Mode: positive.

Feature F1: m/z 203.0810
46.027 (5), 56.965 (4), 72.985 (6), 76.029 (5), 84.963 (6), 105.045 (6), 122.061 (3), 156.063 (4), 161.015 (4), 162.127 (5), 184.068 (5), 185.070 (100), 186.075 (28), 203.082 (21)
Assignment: Composition C11H11N2O2+; not identified further. A better scan would help confirm this. Elutes at 11.4 min.

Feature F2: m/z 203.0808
51.022 (12, C4H3+), 54.034 (18, C3H4N+), 60.985 (11), 66.032 (16), 77.035 (12), 77.045 (17), 85.065 (10), 103.054 (6, C8H7+), 105.036 (9), 105.044 (12, C6H5N2+), 116.052 (9), 119.038 (11, C7H5NO+•), 128.049 (12), 130.030 (13), 130.066 (11), 136.064 (9), 148.044 (14), 155.057 (13), 158.062 (10), 162.972 (32), 163.036 (7), 167.059 (6), 184.064 (20, C11H8N2O+•), 185.071 (100, C11H9N2O+), 186.078 (9), 193.066 (10), 197.990 (12), 203.082 (57, precursor)
Assignment: Tentatively Vasicinone, O=c1c2ccccc2nc2n1CCC2O (C11H10N2O2, [M+H]+). Class: Diazanaphthalenes. Elutes at 11.4 min.
Possible structures for C11H10N2O2 [M+H]+ (probability): Vasicinone, O=c1c2ccccc2nc2n1CCC2O, p=58%; not listed, p=42%

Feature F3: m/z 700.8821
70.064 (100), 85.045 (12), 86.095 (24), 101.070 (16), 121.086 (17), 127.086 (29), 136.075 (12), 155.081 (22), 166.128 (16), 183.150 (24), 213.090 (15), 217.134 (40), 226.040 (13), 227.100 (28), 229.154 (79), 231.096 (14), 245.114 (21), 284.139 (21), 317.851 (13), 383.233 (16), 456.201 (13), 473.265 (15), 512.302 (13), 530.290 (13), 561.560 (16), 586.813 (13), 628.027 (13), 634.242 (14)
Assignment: Small ions: 121.086 C5H13O3+, 70.064 C4H8N+. Commonly read as 70.064 (proline immonium), though other structures fit. Elutes at 11.4 min.

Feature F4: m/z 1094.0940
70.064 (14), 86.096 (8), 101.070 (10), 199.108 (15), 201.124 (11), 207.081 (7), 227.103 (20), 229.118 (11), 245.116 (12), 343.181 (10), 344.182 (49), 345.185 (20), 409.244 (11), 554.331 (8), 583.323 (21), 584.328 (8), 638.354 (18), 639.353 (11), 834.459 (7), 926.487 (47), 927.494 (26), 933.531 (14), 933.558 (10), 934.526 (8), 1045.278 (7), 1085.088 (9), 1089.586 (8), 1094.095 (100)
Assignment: Small ions: 101.070 C4H9N2O+, 86.096 C5H12N+, 70.064 C4H8N+. Commonly read as 86.096 (leucine or isoleucine immonium), 70.064 (proline immonium), though other structures fit. Elutes at 11.4 min.

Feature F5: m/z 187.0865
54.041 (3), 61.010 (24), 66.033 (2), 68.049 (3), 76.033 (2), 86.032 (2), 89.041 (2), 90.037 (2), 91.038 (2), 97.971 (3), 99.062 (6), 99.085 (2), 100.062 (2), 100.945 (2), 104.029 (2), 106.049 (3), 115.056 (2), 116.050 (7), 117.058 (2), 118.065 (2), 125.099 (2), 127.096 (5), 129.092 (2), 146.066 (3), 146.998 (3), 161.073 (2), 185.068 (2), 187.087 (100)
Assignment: Best ion formula, uncertain: C11H11N2O+. A better scan would help confirm this. Elutes at 11.5 min.

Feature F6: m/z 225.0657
55.055 (5), 58.993 (4), 67.933 (6), 75.023 (11), 102.033 (7, C7H4N+), 103.004 (4), 109.102 (6), 127.038 (5), 128.050 (6, C9H6N+), 128.060 (4), 129.101 (4), 130.042 (12, C9H6O+•), 137.141 (4), 148.000 (4), 152.049 (12), 153.045 (13), 155.054 (4), 170.062 (5), 171.059 (3), 179.061 (39, C12H7N2+), 180.065 (3), 183.071 (4), 207.055 (100, C13H7N2O+), 208.059 (18), 211.100 (5), 225.064 (5, precursor)
Assignment: [M+H]+ of C13H8N2O2, probably phenazine-1-carboxylic acid, O=C(O)c1cccc2nc3ccccc3nc12. Class: Diazanaphthalenes. Elutes at 11.5 min.
Possible structures for C13H8N2O2 [M+H]+ (probability): phenazine-1-carboxylic acid, O=C(O)c1cccc2nc3ccccc3nc12, p=88%; not listed, p=12%

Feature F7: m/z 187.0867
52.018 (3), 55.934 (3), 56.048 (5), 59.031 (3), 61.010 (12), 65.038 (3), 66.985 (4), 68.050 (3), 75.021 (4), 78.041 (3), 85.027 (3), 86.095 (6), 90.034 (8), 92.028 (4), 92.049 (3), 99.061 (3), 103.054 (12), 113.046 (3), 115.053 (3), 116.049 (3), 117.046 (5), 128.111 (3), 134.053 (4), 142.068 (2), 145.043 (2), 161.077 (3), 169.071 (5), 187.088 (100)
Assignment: Best ion formula, uncertain: C11H11N2O+. A better scan would help confirm this. Elutes at 11.5 min.

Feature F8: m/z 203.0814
92.049 (12, C6H6N+), 103.056 (13), 130.040 (10), 133.077 (9, C8H9N2+), 155.064 (5), 158.059 (14), 175.090 (10), 185.072 (100, C11H9N2O+), 185.893 (4), 186.076 (19), 203.081 (26, precursor)
Assignment: [M+H]+ of C11H10N2O2, probably Vasicinone, O=c1c2ccccc2nc2n1CCC2O. Class: Diazanaphthalenes. Elutes at 11.5 min.
Possible structures for C11H10N2O2 [M+H]+ (probability): Vasicinone, O=c1c2ccccc2nc2n1CCC2O, p=84%; not listed, p=16%

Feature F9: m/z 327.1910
69.070 (4, C5H9+), 70.064 (21), 86.096 (29, C5H12N+), 98.985 (3), 99.027 (3), 107.087 (4), 116.071 (100, C5H10NO2+), 117.076 (14), 121.036 (3), 123.044 (4), 123.087 (3), 128.052 (4), 146.027 (4), 156.142 (8), 166.086 (3), 179.035 (3), 184.134 (9, C10H18NO2+), 191.036 (3)
Assignment: C16H27N2O5+; most likely C16H26N2O5 as [M+H]+. No structure assigned. Class: Carboxylic acids and derivatives. A better scan would help confirm this. Elutes at 11.5 min.

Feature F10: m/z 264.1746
70.064 (11, C4H8N+), 91.055 (100, C7H7+), 92.059 (13), 103.054 (11, C8H7+), 105.071 (85, C8H9+), 115.056 (17), 117.070 (74, C9H9+), 118.074 (16), 128.063 (12, C10H8+•), 129.070 (17, C10H9+), 138.988 (19), 141.073 (13), 155.087 (21), 178.079 (33), 179.083 (11), 189.070 (9), 190.079 (14, C15H10+•), 191.085 (44, C15H11+), 192.090 (16), 202.078 (17), 203.086 (22), 204.092 (9), 205.101 (27, C16H13+), 218.109 (21, C17H14+•), 233.133 (97, C18H17+), 234.134 (21), 246.093 (12), 264.174 (36, precursor)
Assignment: Tentatively Nortriptyline, CNCCC=C1c2ccccc2CCc2ccccc21 or a related isomer (C19H21N, [M+H]+). Class: Dibenzocycloheptenes. Elutes at 11.5 min.
Possible structures for C19H21N [M+H]+ (probability): Nortriptyline, CNCCC=C1c2ccccc2CCc2ccccc21, p=44%; not listed, p=56%

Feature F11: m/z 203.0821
57.070 (7), 77.036 (11), 84.960 (7), 89.038 (7, C7H5+), 91.023 (9), 116.049 (10, C8H6N+), 128.040 (8), 129.043 (10), 130.066 (15, C9H8N+), 147.059 (8), 155.063 (15), 157.076 (9, C10H9N2+), 166.052 (9), 167.061 (4, C11H7N2+), 185.070 (100, C11H9N2O+), 186.074 (17), 203.082 (13, precursor)
Assignment: [M+H]+ of C11H10N2O2, probably Vasicinone, O=c1c2ccccc2nc2n1CCC2O. Class: Diazanaphthalenes. A better scan would help confirm this. Elutes at 11.5 min.
Possible structures for C11H10N2O2 [M+H]+ (probability): Vasicinone, O=c1c2ccccc2nc2n1CCC2O, p=81%; not listed, p=19%

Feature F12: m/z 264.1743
70.064 (15, C4H8N+), 77.038 (21), 91.055 (100, C7H7+), 103.055 (19, C8H7+), 105.071 (99, C8H9+), 110.105 (13), 115.057 (29), 116.049 (15, C8H6N+), 117.070 (70, C9H9+), 118.072 (12), 122.980 (11), 127.056 (11), 129.070 (28, C10H9+), 145.050 (12), 155.085 (18, C12H11+), 165.069 (13), 189.068 (13), 191.085 (77, C15H11+), 192.090 (13), 202.077 (38), 208.107 (16), 215.085 (17), 216.094 (17), 218.109 (22, C17H14+•), 233.131 (97), 234.139 (28), 246.092 (22), 264.176 (28, precursor)
Assignment: Tentatively Nortriptyline, CNCCC=C1c2ccccc2CCc2ccccc21 (C19H21N, [M+H]+). Class: Dibenzocycloheptenes. A better scan would help confirm this. Elutes at 11.5 min.
Possible structures for C19H21N [M+H]+ (probability): Nortriptyline, CNCCC=C1c2ccccc2CCc2ccccc21, p=70%; not listed, p=30%

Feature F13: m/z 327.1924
58.041 (3), 59.047 (7), 69.071 (8, C5H9+), 70.064 (43, C4H8N+), 71.048 (14), 71.070 (7), 72.081 (20, C4H10N+), 77.004 (7), 86.096 (50, C5H12N+), 98.985 (6), 116.071 (100, C5H10NO2+), 123.041 (4, C2H7N2O4+), 125.010 (6), 147.036 (6), 169.097 (7, C8H13N2O2+), 169.139 (4), 174.126 (4), 181.075 (5), 184.135 (15), 184.987 (4), 195.059 (6), 237.030 (5), 241.067 (4), 243.079 (6), 246.114 (6, C14H16NO3+), 249.053 (6), 253.115 (7), 268.117 (6, C13H18NO5+)
Assignment: C16H27N2O5+; most likely C16H26N2O5 as [M+H]+. No structure assigned. Class: Carboxylic acids and derivatives. A better scan would help confirm this. Elutes at 11.5 min.

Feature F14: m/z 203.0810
56.964 (11), 65.038 (14, C5H5+), 77.038 (5, C6H5+ phenyl), 82.028 (9, C4H4NO+), 90.034 (5, C6H4N+), 92.058 (10), 112.075 (10), 114.032 (7), 122.105 (8), 128.051 (9), 130.068 (9), 131.069 (18), 140.051 (6), 156.070 (7), 175.087 (6, C10H11N2O+), 185.072 (100, C11H9N2O+), 186.073 (4), 201.054 (8), 203.079 (17)
Assignment: [M+H]+ of C11H10N2O2, probably Vasicinone, O=c1c2ccccc2nc2n1CCC2O. Elutes at 11.5 min.
Possible structures for C11H10N2O2 [M+H]+ (probability): Vasicinone, O=c1c2ccccc2nc2n1CCC2O, p=71%; not listed, p=29%

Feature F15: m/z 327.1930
62.022 (6), 70.065 (42, C4H8N+), 70.995 (18), 71.047 (6), 86.096 (45, C5H12N+), 98.983 (6), 100.040 (6), 111.081 (6, C7H11O+), 114.038 (9), 116.070 (100, C5H10NO2+), 120.081 (9, C8H10N+), 127.111 (9), 138.009 (12), 147.065 (8, C6H11O4+), 148.024 (5, C4H6NO5+), 156.137 (9), 167.069 (7), 172.046 (5), 180.082 (11), 184.132 (30), 185.140 (9), 191.032 (6), 220.069 (7), 230.095 (5), 235.119 (9), 248.055 (10), 250.906 (5), 289.018 (6)
Assignment: C16H27N2O5+; most likely C16H26N2O5 as [M+H]+. No structure assigned. A better scan would help confirm this. Elutes at 11.5 min.

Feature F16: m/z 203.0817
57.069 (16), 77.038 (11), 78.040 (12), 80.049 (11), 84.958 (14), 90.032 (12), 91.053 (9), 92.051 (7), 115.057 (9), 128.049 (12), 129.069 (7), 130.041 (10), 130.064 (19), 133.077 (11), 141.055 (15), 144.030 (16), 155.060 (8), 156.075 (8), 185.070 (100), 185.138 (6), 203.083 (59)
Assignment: C11H11N2O2+; most likely C11H10N2O2 as [M+H]+. No structure assigned. Elutes at 11.5 min.

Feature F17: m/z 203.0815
77.038 (16, C6H5+ phenyl), 78.044 (6), 82.029 (8, C4H4NO+), 91.042 (5), 105.045 (9, C6H5N2+), 106.048 (8), 117.049 (7), 118.060 (5), 120.045 (5, C7H6NO+), 129.046 (10), 130.039 (4), 130.065 (11, C9H8N+), 155.058 (8), 156.072 (7), 161.995 (6), 168.067 (6), 185.071 (100, C11H9N2O+), 186.071 (5), 203.080 (21, precursor)
Assignment: [M+H]+ of C11H10N2O2, probably Vasicinone, O=c1c2ccccc2nc2n1CCC2O. Class: Diazanaphthalenes. A better scan would help confirm this. Elutes at 11.6 min.
Possible structures for C11H10N2O2 [M+H]+ (probability): Vasicinone, O=c1c2ccccc2nc2n1CCC2O, p=83%; not listed, p=17%

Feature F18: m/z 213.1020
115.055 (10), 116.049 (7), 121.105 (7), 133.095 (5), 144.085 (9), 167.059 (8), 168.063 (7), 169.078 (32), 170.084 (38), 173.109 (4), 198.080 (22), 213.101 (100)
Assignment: Composition C13H13N2O+; not identified further. A better scan would help confirm this. Elutes at 11.6 min.

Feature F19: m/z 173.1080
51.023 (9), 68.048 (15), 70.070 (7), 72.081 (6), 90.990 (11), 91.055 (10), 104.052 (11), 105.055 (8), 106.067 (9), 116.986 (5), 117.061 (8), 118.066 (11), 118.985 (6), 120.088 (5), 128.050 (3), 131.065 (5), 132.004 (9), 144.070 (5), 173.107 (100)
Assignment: Best ion formula, uncertain: C11H13N2+. A better scan would help confirm this. Elutes at 11.6 min.

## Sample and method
Organism: Pseudomonas aeruginosa
Acquired on: timsTOF Pro
Method: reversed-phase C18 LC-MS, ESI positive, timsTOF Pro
Time: grown to OD600 about 2
Medium: LB medium
Strain: isolate CH2860
Material: bacterial cell pellet
Extract: methanol
Project: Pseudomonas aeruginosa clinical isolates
Keywords: Pseudomonas aeruginosa
